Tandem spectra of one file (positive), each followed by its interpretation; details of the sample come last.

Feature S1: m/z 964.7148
867.931/0.03
704.417/0.02
291.217/0.04 [C15H31O5+]
233.175/0.11 [C12H25O4+]
184.073/0.03
183.102/0.03
175.133/0.33 [C9H19O3+]
173.096/0.03
167.107/0.03
165.091/0.02
161.096/0.03
159.138/0.03
157.122/0.05 [C9H17O2+]
151.112/0.03
123.081/0.03
117.091/1.00 [C6H13O2+]
115.075/0.32 [C6H11O2+]
111.080/0.05 [C7H11O+]
109.065/0.05 [C7H9O+]
107.085/0.03
101.096/0.08 [C6H13O+]
99.080/0.09 [C6H11O+]
97.065/0.07 [C6H9O+]
95.085/0.03
95.049/0.04
87.044/0.06 [C4H7O2+]
85.065/0.03
81.070/0.04 [C6H9+]
Annotation: Tentatively CC(O)COC(C)COC(C)COC(C)COC(C)COC(C)COC(C)COC(C)COC(C)COC(C)COC(C)COC(C)COC(C)COC(C)COC(C)COC(C)CO (C48H98O17, [M+NH4]+). Class: Organooxygen compounds. (p = 0.68). RT = 643 s.
Ranked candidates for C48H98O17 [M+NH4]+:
- CC(O)COC(C)COC(C)COC(C)COC(C)COC(C)COC(C)COC(C)COC(C)COC(C)COC(C)COC(C)COC(C)COC(C)COC(C)COC(C)CO 0.68
- OCCCOCCCOCCCOCCCOCCCOCCCOCCCOCCCOCCCOCCCOCCCOCCCOCCCOCCCOCCCOCCCO 0.09
- other 0.23

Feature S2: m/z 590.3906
590.392/1.00 [C30H56NO10+ (precursor)]
573.401/0.13
546.400/0.24 [C29H56NO8+]
486.379/0.15 [C27H52NO6+]
447.258/0.07 [C22H39O9+]
335.258/0.06 [C21H35O3+]
291.232/0.33 [C19H31O2+]
247.206/0.24 [C17H27O+]
232.155/0.08 [C11H22NO4+]
209.117/0.08 [C12H17O3+]
191.107/0.05 [C12H15O2+]
177.112/0.16 [C8H17O4+]
165.091/0.19 [C10H13O2+]
163.112/0.06 [C11H15O+]
149.096/0.09
147.081/0.12 [C10H11O+]
135.080/0.07
133.086/0.61
132.102/0.11 [C6H14NO2+]
121.065/0.25 [C8H9O+]
115.039/0.13 [C5H7O3+]
109.065/0.05 [C7H9O+]
101.060/0.09 [C5H9O2+]
95.086/0.06 [C7H11+]
93.070/0.05 [C7H9+]
89.060/0.86 [C4H9O2+]
87.044/0.14 [C4H7O2+]
85.101/0.22 [C6H13+]
Annotation: Tentative composition C30H56NO10+. (p = 0.79). RT = 641 s

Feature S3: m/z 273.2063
259.190/1.00 [C14H27O4+]
241.179/0.04
227.164/0.05 [C13H23O3+]
213.185/0.11 [C13H25O2+]
209.154/0.09 [C13H21O2+]
191.143/0.12 [C13H19O+]
181.159/0.55 [C12H21O+]
173.132/0.45 [C13H17+]
163.148/0.94 [C12H19+]
149.133/0.08 [C11H17+]
147.117/0.04
139.112/0.03
135.117/0.08 [C10H15+]
131.085/0.12 [C10H11+]
125.096/0.09 [C8H13O+]
123.117/0.06 [C9H15+]
121.101/0.22
111.080/0.10 [C7H11O+]
109.101/0.09 [C8H13+]
107.086/0.31 [C8H11+]
97.101/0.20 [C7H13+]
97.065/0.12 [C6H9O+]
95.086/0.27 [C7H11+]
93.070/0.15 [C7H9+]
85.065/0.04 [C5H9O+]
83.086/0.22 [C6H11+]
81.070/0.35 [C6H9+]
79.054/0.06 [C6H7+]
Annotation: Likely formula C15H28O4 ([M+H]+, ion C15H29O4+). Class: Fatty Acyls. (p = 0.99). RT = 641 s.
Ranked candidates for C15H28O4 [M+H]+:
- Dimethyl brassylate, COC(=O)CCCCCCCCCCCC(=O)OC 0.15
- other 0.85

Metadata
Source given for the study: environmental samples
Mass spectrometer: Q Exactive
Preparation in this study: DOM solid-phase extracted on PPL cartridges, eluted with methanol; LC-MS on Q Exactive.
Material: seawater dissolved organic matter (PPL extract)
Setting: water depth 2 m
Extract: PPL solid-phase extraction, methanol
Title: DOM - Patagonia Fjord
